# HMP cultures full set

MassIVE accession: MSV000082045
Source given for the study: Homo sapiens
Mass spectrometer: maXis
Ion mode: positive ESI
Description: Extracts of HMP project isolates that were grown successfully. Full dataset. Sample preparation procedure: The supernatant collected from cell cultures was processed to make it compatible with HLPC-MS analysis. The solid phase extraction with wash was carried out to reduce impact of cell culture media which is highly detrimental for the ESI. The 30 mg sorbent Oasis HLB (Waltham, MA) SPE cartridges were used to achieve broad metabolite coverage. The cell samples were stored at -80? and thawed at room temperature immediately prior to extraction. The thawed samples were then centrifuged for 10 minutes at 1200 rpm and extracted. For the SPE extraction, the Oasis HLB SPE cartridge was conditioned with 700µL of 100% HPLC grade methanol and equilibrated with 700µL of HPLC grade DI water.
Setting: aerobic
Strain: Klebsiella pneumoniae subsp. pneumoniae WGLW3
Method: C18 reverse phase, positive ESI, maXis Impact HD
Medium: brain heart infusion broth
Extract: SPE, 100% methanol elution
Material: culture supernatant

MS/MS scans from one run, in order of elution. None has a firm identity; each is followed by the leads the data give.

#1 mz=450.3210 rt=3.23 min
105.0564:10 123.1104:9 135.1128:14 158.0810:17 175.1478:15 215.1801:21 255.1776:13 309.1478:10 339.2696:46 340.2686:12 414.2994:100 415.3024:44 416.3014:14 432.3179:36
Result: Likely glycodeoxycholic acid, CC(CCC(=O)NCC(=O)O)C1CCC2C3CCC4CC(O)CCC4(C)C3CC(O)C12C or a close isomer (C26H43NO5, [M+H]+). Class: Steroids and steroid derivatives.
Possible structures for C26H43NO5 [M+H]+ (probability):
- glycodeoxycholic acid, CC(CCC(=O)NCC(=O)O)C1CCC2C3CCC4CC(O)CCC4(C)C3CC(O)C12C: 34%
- Glycohyodeoxycholic acid, CC(CCC(=O)NCC(=O)O)C1CCC2C3CC(O)C4CC(O)CCC4(C)C3CCC12C: 10%
- something else: 56%

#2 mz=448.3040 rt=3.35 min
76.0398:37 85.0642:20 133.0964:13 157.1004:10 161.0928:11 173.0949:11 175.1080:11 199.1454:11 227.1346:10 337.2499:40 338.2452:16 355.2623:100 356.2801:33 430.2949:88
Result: Ion C26H42NO5+, likely [M+H]+ of C26H41NO5; structure open. Class: Steroids and steroid derivatives.
Possible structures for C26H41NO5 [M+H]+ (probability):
- 7-oxo-glycolithocholate, CC(CCC(=O)NCC(=O)O)C1CCC2C3C(=O)CC4CC(O)CCC4(C)C3CCC12C: 13%
- CC(CCC(=O)NCC(=O)O)C1CCC2C3CC(=O)C4CC(O)CCC4(C)C3CCC12C (in silico): 12%
- something else: 75%

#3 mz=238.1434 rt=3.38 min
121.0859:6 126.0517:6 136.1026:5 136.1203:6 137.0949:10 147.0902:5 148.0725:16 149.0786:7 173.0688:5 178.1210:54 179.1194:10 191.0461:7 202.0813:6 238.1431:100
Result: Ion C13H20NO3+, likely [M+H]+ of C13H19NO3; structure open.

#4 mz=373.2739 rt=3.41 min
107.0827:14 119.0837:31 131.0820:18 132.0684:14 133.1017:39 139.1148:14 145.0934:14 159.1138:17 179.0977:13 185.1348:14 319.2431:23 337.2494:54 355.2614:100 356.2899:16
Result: The ion is C24H37O3+.

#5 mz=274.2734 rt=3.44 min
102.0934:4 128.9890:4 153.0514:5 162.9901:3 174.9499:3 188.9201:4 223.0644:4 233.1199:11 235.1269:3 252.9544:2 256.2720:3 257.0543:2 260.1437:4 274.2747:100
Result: Ion formula probably C16H36NO2+.

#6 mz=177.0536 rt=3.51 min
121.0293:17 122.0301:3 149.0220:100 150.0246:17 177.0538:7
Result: The ion is C10H9O3+. This scan alone may not settle the call.
Possible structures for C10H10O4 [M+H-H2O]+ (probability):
- Monoethyl phthalate, CCOC(=O)c1ccccc1C(=O)O: 29%
- something else: 71%

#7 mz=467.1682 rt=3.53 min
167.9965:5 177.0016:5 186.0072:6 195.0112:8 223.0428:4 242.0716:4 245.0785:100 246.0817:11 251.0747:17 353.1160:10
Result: Reads as metal adduct ion.

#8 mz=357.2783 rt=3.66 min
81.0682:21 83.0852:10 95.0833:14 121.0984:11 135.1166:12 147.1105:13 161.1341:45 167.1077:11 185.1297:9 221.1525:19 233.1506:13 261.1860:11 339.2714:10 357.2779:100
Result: Ion formula probably C24H37O2+.

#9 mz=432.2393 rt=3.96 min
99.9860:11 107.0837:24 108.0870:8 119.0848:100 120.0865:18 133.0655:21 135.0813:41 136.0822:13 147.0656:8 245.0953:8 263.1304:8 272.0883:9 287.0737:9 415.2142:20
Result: The ion is C24H34NO6+. This scan alone may not settle the call.

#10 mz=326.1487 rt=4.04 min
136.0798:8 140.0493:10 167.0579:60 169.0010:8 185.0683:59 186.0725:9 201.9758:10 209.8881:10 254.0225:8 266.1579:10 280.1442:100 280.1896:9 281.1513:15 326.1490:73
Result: Ion C18H20N3O3+, likely [M+H]+ of C18H19N3O3; structure open. This scan alone may not settle the call.

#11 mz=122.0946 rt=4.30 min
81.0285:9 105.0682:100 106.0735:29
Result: Ion formula probably C6H13NNa+.
Possible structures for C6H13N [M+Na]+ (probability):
- N-methylpiperidine, CN1CCCCC1: 14%
- something else: 86%

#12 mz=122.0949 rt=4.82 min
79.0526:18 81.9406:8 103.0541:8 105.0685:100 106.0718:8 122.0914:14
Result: Mass differences fit NH3 to 105.0685.

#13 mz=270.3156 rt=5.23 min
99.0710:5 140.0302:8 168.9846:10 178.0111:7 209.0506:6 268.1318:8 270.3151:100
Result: Ion formula probably C18H40N+.

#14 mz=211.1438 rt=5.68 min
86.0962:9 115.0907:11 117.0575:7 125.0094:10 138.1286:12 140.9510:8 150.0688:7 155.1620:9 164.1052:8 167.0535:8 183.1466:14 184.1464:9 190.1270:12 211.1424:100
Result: Ion formula probably C11H19N2O2+.

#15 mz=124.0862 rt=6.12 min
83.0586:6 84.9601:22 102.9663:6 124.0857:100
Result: The ion is C6H10N3+. This scan alone may not settle the call.

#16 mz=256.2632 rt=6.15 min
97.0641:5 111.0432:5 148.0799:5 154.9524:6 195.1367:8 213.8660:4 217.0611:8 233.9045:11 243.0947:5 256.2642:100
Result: Ion formula probably C16H34NO+.

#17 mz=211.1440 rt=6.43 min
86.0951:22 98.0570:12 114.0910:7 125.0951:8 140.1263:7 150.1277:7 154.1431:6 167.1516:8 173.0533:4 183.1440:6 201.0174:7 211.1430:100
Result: Ion C11H19N2O2+, likely [M+H]+ of C11H18N2O2; structure open.

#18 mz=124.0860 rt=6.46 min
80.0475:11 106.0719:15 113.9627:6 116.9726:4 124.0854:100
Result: Ion formula probably C6H10N3+. This scan alone may not settle the call.

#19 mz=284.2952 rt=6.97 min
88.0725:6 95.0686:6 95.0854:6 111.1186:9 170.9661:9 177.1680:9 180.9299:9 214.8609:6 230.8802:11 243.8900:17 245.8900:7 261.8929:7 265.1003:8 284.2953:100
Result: Ion formula probably C18H38NO+.

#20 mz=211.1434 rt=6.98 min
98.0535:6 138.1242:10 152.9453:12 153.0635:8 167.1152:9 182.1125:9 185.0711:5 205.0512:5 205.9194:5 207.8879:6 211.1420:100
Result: Ion formula probably C11H19N2O2+.

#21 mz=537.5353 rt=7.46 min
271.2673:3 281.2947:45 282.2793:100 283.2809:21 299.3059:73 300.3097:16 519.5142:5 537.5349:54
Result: Tentatively N-[2-(hexadecanoylamino)ethyl]hexadecanamide, CCCCCCCCCCCCCCCC(=O)NCCNC(=O)CCCCCCCCCCCCCCC or a related isomer (C34H68N2O2, [M+H]+). Class: Fatty Acyls. This scan alone may not settle the call.
Possible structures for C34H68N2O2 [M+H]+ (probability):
- N-[2-(hexadecanoylamino)ethyl]hexadecanamide, CCCCCCCCCCCCCCCC(=O)NCCNC(=O)CCCCCCCCCCCCCCC: 63%
- something else: 37%

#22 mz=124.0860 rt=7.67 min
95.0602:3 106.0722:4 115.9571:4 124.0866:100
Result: The ion is C6H10N3+. This scan alone may not settle the call.

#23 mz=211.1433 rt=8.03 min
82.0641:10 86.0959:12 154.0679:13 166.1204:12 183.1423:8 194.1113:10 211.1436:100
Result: Ion C11H19N2O2+, likely [M+H]+ of C11H18N2O2; structure open.

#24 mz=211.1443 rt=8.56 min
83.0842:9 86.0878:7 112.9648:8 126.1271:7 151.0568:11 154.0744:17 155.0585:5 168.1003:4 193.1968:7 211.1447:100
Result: Ion C11H19N2O2+, likely [M+H]+ of C11H18N2O2; structure open.

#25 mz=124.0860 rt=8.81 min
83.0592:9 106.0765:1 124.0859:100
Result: The ion is C6H10N3+. This scan alone may not settle the call.

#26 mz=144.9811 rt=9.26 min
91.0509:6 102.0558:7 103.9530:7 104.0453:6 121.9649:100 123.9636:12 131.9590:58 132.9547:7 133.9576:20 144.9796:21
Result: Reads as inorganic or metal-containing ion.

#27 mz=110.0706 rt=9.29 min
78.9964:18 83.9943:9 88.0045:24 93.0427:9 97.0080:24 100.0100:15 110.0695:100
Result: Ion formula probably C5H8N3+. This scan alone may not settle the call.

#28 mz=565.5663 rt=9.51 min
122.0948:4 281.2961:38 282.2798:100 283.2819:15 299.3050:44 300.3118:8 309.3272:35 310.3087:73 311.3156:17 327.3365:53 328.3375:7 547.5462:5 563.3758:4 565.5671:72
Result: Likely N-[2-(hexadecanoylamino)ethyl]octadecanamide, CCCCCCCCCCCCCCCCCC(=O)NCCNC(=O)CCCCCCCCCCCCCCC or a close isomer (C36H72N2O2, [M+H]+).
Possible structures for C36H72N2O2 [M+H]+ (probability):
- N-[2-(hexadecanoylamino)ethyl]octadecanamide, CCCCCCCCCCCCCCCCCC(=O)NCCNC(=O)CCCCCCCCCCCCCCC: 72%
- something else: 28%

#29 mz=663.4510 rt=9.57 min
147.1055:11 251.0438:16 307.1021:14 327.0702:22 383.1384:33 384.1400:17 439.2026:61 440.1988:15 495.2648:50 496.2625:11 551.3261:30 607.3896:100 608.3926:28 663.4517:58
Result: [M+H]+ of C42H63O4P, probably Tris(2,4-di-tert-butylphenyl)phosphate, CC(C)(C)c1ccc(OP(=O)(Oc2ccc(C(C)(C)C)cc2C(C)(C)C)Oc2ccc(C(C)(C)C)cc2C(C)(C)C)c(C(C)(C)C)c1. Class: Organic phosphoric acids and derivatives.
Possible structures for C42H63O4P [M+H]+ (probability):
- Tris(2,4-di-tert-butylphenyl)phosphate, CC(C)(C)c1ccc(OP(=O)(Oc2ccc(C(C)(C)C)cc2C(C)(C)C)Oc2ccc(C(C)(C)C)cc2C(C)(C)C)c(C(C)(C)C)c1: 79%
- something else: 21%
